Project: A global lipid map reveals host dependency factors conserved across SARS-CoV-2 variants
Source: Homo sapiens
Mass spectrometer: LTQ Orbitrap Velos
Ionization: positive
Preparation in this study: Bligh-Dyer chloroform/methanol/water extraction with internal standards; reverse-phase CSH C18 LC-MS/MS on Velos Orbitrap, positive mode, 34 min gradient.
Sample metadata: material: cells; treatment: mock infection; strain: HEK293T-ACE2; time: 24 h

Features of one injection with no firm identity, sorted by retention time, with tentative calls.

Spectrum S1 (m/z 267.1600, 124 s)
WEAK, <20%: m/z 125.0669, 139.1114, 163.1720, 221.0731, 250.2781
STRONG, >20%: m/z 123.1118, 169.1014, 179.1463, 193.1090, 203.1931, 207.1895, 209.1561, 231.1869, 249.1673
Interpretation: Ion formula probably C15H23O4+. Some main peaks are unassigned, so the spectrum may be mixed.

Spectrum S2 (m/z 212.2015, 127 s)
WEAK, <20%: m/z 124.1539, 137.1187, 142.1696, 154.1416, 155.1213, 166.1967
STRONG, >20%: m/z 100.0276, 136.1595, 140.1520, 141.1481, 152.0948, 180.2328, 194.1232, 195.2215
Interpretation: Ion formula probably C13H26NO+. Some main peaks are unassigned, so the spectrum may be mixed.

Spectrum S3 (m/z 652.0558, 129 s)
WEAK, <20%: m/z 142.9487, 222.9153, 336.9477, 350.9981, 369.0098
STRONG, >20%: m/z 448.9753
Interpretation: Reads as inorganic or metal-containing ion. (p = 0.80)

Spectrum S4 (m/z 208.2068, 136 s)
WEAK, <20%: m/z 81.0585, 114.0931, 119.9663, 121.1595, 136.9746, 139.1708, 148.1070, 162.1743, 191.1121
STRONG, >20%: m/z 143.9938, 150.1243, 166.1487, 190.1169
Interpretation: Ion formula probably C14H26N+. This scan alone may not settle the call. Some main peaks are unassigned, so the spectrum may be mixed.

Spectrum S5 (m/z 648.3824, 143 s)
WEAK, <20%: m/z 111.0447 [C6H7O2+], 125.0604 [C7H9O2+], 131.0711 [C6H11O3+], 173.0819 [C8H13O4+], 175.0975 [C8H15O4+], 199.0977 [C10H15O4+], 261.1347 [C12H21O6+], 287.1506 [C14H23O6+], 305.1611 [C14H25O7+], 631.3570 [C28H55O15+]
STRONG, >20%: m/z 99.0446 [C5H7O2+], 133.0867 [C6H13O3+], 155.0712 [C8H11O3+], 177.1132 [C8H17O4+]
Interpretation: Ion C28H58NO15+, likely [M+NH4]+ of C28H54O15; structure open. (p = 0.78)

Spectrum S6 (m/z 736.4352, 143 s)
WEAK, <20%: m/z 111.0446 [C6H7O2+], 125.0603 [C7H9O2+], 129.0553 [C6H9O3+], 131.0709 [C6H11O3+], 137.0603 [C8H9O2+], 173.0818 [C8H13O4+], 175.0975 [C8H15O4+], 199.0979 [C10H15O4+], 243.1241 [C12H19O5+], 287.1506 [C14H23O6+]
STRONG, >20%: m/z 99.0445 [C5H7O2+], 133.0866 [C6H13O3+], 155.0711 [C8H11O3+], 177.1130 [C8H17O4+]
Interpretation: Ion formula probably C32H66NO17+. (p = 0.57)

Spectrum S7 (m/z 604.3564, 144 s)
WEAK, <20%: m/z 125.0603 [C7H9O2+], 129.0551 [C6H9O3+], 131.0709 [C6H11O3+], 173.0817 [C8H13O4+], 175.0975 [C8H15O4+], 199.0973 [C10H15O4+], 243.1240 [C12H19O5+], 261.1346 [C12H21O6+], 305.1606 [C14H25O7+]
STRONG, >20%: m/z 99.0445 [C5H7O2+], 111.0446 [C6H7O2+], 133.0865 [C6H13O3+], 155.0710 [C8H11O3+], 177.1129 [C8H17O4+]
Interpretation: Ion C26H54NO14+, likely [M+NH4]+ of C26H50O14; structure open. (p = 0.78)

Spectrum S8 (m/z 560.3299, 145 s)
WEAK, <20%: m/z 125.0602 [C7H9O2+], 129.0551 [C6H9O3+], 131.0708 [C6H11O3+], 173.0816 [C8H13O4+], 175.0972 [C8H15O4+], 199.0974 [C10H15O4+], 261.1345 [C12H21O6+], 305.1606 [C14H25O7+], 543.3030 [C24H47O13+]
STRONG, >20%: m/z 99.0444 [C5H7O2+], 111.0445 [C6H7O2+], 133.0865 [C6H13O3+], 155.0709 [C8H11O3+], 177.1129 [C8H17O4+]
Interpretation: Ion C24H50NO13+, likely [M+NH4]+ of C24H46O13; structure open. (p = 0.81)

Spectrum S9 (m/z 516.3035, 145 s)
WEAK, <20%: m/z 125.0602 [C7H9O2+], 129.0552 [C6H9O3+], 131.0708 [C6H11O3+], 173.0816 [C8H13O4+], 175.0974 [C8H15O4+], 217.1082 [C10H17O5+], 261.1344 [C12H21O6+], 305.1609, 499.2770 [C22H43O12+]
STRONG, >20%: m/z 99.0444 [C5H7O2+], 111.0445 [C6H7O2+], 133.0865 [C6H13O3+], 155.0710 [C8H11O3+], 177.1129 [C8H17O4+]
Interpretation: Ion C22H46NO12+, likely [M+NH4]+ of C22H42O12; structure open. (p = 0.81).
Chance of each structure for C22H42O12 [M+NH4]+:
- 0.11 OCCOCCOCCOCCOC1COC2C(OCCOCCOCCOCCO)COC12
- 0.05 O=C(CCCCC(=O)OCCOCCOCCOCCO)OCCOCCOCCOCCO
- 0.84 none of these

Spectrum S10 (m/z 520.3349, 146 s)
WEAK, <20%: m/z 131.0710 [C6H11O3+], 503.3096 [C22H47O12+]
STRONG, >20%: m/z 133.0866 [C6H13O3+ (piece *CCOCCOCCO)], 177.1131 [C8H17O4+ (piece *CCOCCOCCOCCO)]
Interpretation: Likely undecaethylene glycol, OCCOCCOCCOCCOCCOCCOCCOCCOCCOCCOCCO (C22H46O12, [M+NH4]+). (p = 0.87).
Chance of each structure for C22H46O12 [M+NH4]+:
- 0.87 undecaethylene glycol, OCCOCCOCCOCCOCCOCCOCCOCCOCCOCCOCCO
- 0.13 none of these

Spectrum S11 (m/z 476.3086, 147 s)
WEAK, <20%: m/z 459.2820 [C20H43O11+]
STRONG, >20%: m/z 133.0864 [C6H13O3+ (piece *CCOCCOCCO)], 177.1128 [C8H17O4+ (piece *CCOCCOCCOCCO)]
Interpretation: Likely decaethylene glycol, OCCOCCOCCOCCOCCOCCOCCOCCOCCOCCO (C20H42O11, [M+NH4]+). (p = 0.87).
Chance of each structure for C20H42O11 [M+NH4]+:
- 0.87 decaethylene glycol, OCCOCCOCCOCCOCCOCCOCCOCCOCCOCCO
- 0.13 none of these

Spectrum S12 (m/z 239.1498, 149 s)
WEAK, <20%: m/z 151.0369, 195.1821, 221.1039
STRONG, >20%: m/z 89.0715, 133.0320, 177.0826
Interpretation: Ion formula C10H23O6+; adduct and structure open. This scan alone may not settle the call. Some main peaks are unassigned, so the spectrum may be mixed.

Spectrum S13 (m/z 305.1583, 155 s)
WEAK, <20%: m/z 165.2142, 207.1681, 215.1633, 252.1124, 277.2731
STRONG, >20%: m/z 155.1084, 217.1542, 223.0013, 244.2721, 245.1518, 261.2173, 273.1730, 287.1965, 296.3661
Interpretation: Ion formula probably C12H26NaO7+. Another ion of the same compound would help confirm this. Some main peaks are unassigned, so the spectrum may be mixed.

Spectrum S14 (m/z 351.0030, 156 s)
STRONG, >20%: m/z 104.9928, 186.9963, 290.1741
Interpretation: Likely salt cluster ion: C8H12O8Na5+. (p = 0.70)

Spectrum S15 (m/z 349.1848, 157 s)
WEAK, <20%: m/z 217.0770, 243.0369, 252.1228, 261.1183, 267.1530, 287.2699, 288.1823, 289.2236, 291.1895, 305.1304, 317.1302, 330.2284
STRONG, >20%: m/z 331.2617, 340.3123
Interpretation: Ion formula probably C14H30NaO8+. Another ion of the same compound would help confirm this. Some main peaks are unassigned, so the spectrum may be mixed.

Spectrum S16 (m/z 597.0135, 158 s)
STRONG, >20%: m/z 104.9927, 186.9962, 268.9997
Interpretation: Likely salt cluster ion: C14H21O14Na8+. (p = 0.94)

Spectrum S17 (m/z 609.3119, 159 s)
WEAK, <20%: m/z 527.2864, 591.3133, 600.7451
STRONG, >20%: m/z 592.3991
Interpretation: Ion formula probably C26H50NaO14+. Another ion of the same compound would help confirm this.

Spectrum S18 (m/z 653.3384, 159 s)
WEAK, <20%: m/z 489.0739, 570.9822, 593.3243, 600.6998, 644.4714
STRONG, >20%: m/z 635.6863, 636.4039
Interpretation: Ion formula probably C28H54NaO15+. Another ion of the same compound would help confirm this.

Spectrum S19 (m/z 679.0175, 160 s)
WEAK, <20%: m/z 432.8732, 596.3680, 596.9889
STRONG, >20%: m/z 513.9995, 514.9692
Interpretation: Reads as inorganic or metal-containing ion. (p = 0.65)

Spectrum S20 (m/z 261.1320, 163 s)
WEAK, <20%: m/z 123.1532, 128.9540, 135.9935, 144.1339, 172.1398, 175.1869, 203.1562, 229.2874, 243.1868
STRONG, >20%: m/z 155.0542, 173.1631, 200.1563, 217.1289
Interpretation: Ion formula probably C10H22NaO6+. This scan alone may not settle the call. Some main peaks are unassigned, so the spectrum may be mixed.

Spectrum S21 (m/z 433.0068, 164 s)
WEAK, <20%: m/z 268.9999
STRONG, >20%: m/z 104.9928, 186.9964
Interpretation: Likely salt cluster ion: C10H15O10Na6+. (p = 0.87)

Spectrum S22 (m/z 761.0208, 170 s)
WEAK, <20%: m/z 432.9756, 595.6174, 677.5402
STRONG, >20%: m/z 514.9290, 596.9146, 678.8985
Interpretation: Likely salt cluster ion: C18H27O18Na10+. This scan alone may not settle the call. (p = 0.76)

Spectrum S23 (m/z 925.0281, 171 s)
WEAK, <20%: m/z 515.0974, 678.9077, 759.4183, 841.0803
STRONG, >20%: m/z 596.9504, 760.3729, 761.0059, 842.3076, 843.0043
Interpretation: Likely salt cluster ion: C22H33O22Na12+. This scan alone may not settle the call. (p = 0.77)

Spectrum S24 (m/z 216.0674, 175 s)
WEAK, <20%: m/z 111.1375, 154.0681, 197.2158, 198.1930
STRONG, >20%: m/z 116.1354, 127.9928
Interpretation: Ion formula probably C7H15NNaO3S+. This scan alone may not settle the call. Some main peaks are unassigned, so the spectrum may be mixed.

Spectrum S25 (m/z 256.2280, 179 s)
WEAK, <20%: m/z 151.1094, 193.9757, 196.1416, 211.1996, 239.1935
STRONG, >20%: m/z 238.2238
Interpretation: Ion formula probably C15H30NO2+. Some main peaks are unassigned, so the spectrum may be mixed.

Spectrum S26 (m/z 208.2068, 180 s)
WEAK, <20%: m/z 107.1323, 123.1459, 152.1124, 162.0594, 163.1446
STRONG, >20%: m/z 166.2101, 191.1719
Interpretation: Ion formula probably C14H26N+. Some main peaks are unassigned, so the spectrum may be mixed.

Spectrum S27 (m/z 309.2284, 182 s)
WEAK, <20%: m/z 123.1172 [C9H15+], 128.9540, 169.0869 [C9H13O3+], 249.1485
STRONG, >20%: m/z 95.0856 [C7H11+], 109.1017 [C8H13+], 117.0915 [C6H13O2+], 123.0812 [C8H11O+], 129.0733, 171.1202, 172.1215, 175.1342 [C9H19O3+], 251.1265, 291.2050
Interpretation: [M+H]+ of C15H32O6; best candidate, uncertain: PPG (5), CC(O)COC(C)COC(C)COC(C)COC(C)CO. This scan alone may not settle the call. (p = 0.51).
Chance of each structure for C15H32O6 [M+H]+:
- 0.51 PPG (5), CC(O)COC(C)COC(C)COC(C)COC(C)CO
- 0.04 CC(O)COC(C)COCC(C)OCC(C)OCC(C)O
- 0.04 CC(O)COCC(C)OC(C)COCC(C)OC(C)CO
- 0.41 none of these

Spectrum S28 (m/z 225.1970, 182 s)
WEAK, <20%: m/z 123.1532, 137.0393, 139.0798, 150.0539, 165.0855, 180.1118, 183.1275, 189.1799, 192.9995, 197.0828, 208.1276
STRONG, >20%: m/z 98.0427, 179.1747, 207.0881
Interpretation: Ion formula probably C13H25N2O+. Some main peaks are unassigned, so the spectrum may be mixed.

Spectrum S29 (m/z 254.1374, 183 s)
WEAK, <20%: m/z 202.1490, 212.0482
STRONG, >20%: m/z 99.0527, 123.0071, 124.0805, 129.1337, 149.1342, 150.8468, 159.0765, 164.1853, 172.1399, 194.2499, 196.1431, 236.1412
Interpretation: Ion formula probably C11H21NNaO4+. Another ion of the same compound would help confirm this. Some main peaks are unassigned, so the spectrum may be mixed.
